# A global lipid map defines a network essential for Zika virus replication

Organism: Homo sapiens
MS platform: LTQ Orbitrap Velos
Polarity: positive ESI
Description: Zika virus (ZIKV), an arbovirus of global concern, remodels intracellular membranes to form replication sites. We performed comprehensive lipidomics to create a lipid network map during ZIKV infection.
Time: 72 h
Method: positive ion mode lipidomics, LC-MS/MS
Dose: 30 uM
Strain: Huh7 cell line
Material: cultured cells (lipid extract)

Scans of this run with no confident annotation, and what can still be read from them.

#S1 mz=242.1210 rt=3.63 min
+++ 25-100%: 242.1211 [precursor] | + 0-5%: 106.0651 [C7H8N+],196.0427,196.0789 [C10H14NOS+ loss of C2H6O],213.0456,214.0902 [C10H16NO2S+ loss of C2H4],224.1652
What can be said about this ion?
C12H20NO2S+; most likely C12H19NO2S as [M+H]+. No structure assigned. Class: Benzene and substituted derivatives. This scan alone may not settle the call.

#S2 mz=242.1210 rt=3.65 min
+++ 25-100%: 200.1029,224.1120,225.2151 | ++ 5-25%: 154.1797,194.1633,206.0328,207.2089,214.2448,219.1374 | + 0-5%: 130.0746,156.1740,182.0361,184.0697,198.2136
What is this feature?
Best ion formula, uncertain: C12H20NO2S+. This scan alone may not settle the call. Much of the strong signal is not assigned to this ion.

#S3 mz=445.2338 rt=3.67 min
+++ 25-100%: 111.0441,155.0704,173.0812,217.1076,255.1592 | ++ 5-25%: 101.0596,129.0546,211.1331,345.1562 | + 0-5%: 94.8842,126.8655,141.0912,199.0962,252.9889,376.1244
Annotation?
By mass alone: 173.0812 C8H13O4+, 155.0704 C8H11O3+, 129.0546 C6H9O3+, 111.0441 C6H7O2+, 101.0596 C5H9O2+. Tentative formulas, best first: C24H33N2O6+ (score 0.30, explains 89%). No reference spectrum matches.

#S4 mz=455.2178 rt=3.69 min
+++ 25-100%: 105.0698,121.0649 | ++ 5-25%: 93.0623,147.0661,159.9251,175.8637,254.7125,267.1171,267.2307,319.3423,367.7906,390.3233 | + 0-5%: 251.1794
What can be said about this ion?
By mass alone: 121.0649 C8H9O+, 105.0698 C8H9+. No confident formula. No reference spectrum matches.

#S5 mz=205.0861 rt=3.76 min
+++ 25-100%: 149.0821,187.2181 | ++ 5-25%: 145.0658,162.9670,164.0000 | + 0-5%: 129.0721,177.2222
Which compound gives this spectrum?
Best ion formula, uncertain: C12H13O3+. This scan alone may not settle the call. Much of the strong signal is not assigned to this ion.

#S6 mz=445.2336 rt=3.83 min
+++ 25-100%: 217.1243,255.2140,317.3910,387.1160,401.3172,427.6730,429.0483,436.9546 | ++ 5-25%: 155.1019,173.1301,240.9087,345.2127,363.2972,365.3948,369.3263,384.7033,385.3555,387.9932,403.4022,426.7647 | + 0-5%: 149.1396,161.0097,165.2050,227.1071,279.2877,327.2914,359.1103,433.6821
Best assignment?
Reads as siloxane background ion. This scan alone may not settle the call.

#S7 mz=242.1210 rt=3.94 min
+++ 25-100%: 242.1211 [precursor] | + 0-5%: 106.0650 [C7H8N+],196.0790 [C10H14NOS+ loss of C2H6O],213.0452,214.0898 [C10H16NO2S+ loss of C2H4],224.1647
Identity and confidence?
C12H20NO2S+; most likely C12H19NO2S as [M+H]+. No structure assigned.

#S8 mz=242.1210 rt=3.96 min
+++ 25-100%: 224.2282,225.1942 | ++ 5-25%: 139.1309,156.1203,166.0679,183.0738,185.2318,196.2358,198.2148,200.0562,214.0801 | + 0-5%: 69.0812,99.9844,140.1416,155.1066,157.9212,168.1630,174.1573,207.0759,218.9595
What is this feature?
Best ion formula, uncertain: C12H20NO2S+. This scan alone may not settle the call. Much of the strong signal is not assigned to this ion.

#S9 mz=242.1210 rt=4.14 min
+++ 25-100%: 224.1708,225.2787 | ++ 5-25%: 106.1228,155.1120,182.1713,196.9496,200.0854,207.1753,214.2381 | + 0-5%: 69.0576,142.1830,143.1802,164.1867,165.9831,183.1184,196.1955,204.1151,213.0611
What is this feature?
Best ion formula, uncertain: C12H20NO2S+. This scan alone may not settle the call. Much of the strong signal is not assigned to this ion.

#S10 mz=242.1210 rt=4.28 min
+++ 25-100%: 242.1211 [precursor] | + 0-5%: 106.0650 [C7H8N+],196.0431,196.0788 [C10H14NOS+ loss of C2H6O],214.0899 [C10H16NO2S+ loss of C2H4],224.1647
Identity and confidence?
C12H20NO2S+; most likely C12H19NO2S as [M+H]+. No structure assigned.

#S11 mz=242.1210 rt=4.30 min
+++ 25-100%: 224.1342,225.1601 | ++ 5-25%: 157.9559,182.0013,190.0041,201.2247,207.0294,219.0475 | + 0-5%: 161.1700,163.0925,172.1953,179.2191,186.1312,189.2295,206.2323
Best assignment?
Best ion formula, uncertain: C12H20NO2S+. This scan alone may not settle the call. Much of the strong signal is not assigned to this ion.

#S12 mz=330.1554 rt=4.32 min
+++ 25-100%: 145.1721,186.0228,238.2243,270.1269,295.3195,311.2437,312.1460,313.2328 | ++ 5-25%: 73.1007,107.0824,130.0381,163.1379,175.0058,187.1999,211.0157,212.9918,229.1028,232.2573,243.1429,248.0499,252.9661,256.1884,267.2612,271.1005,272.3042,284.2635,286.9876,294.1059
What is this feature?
Losses from the precursor: H2O to 312.1460. By mass alone: 73.1007 C5H13+. No confident formula. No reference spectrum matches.

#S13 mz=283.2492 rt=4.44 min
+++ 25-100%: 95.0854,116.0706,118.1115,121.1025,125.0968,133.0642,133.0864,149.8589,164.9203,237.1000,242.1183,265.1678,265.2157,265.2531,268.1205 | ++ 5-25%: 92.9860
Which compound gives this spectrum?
No confident formula. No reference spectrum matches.

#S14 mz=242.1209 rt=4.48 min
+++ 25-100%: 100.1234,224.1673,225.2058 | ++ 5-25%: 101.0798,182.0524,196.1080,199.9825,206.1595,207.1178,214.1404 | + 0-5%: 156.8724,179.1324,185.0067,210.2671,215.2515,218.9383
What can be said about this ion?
Best ion formula, uncertain: C12H20NO2S+. This scan alone may not settle the call. Much of the strong signal is not assigned to this ion.

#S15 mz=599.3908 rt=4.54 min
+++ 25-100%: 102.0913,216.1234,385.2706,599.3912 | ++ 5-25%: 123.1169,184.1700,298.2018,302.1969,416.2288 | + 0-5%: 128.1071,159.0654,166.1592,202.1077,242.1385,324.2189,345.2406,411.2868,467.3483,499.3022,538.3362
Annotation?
By mass alone: 166.1592 C11H20N+, 128.1071 C7H14NO+, 123.1169 C9H15+, 102.0913 C5H12NO+. Tentative formulas, best first: C31H55N2O9+ (score 0.26, explains 98%). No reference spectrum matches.

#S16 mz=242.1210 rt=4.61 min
+++ 25-100%: 242.1211 [precursor] | + 0-5%: 100.1121 [C6H14N+],101.1154,106.0650 [C7H8N+],196.0793 [C10H14NOS+ loss of C2H6O],214.0904 [C10H16NO2S+ loss of C2H4],224.1647
What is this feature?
Best ion formula, uncertain: C12H20NO2S+. This scan alone may not settle the call.

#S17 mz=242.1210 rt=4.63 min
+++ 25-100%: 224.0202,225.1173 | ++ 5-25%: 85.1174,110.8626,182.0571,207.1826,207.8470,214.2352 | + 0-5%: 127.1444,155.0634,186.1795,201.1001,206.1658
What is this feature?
Best ion formula, uncertain: C12H20NO2S+. This scan alone may not settle the call. Much of the strong signal is not assigned to this ion.

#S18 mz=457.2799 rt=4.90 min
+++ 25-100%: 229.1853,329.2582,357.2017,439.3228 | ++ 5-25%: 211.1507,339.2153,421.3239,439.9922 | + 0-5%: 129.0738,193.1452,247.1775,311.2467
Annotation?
Best ion formula, uncertain: C24H41O8+. This scan alone may not settle the call. Much of the strong signal is not assigned to this ion.

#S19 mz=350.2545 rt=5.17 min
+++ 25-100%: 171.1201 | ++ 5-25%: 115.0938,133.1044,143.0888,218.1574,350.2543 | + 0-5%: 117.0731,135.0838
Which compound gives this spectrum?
Tentative formulas, best first: C18H40NOS2+ (score 0.17, explains 83%). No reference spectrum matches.
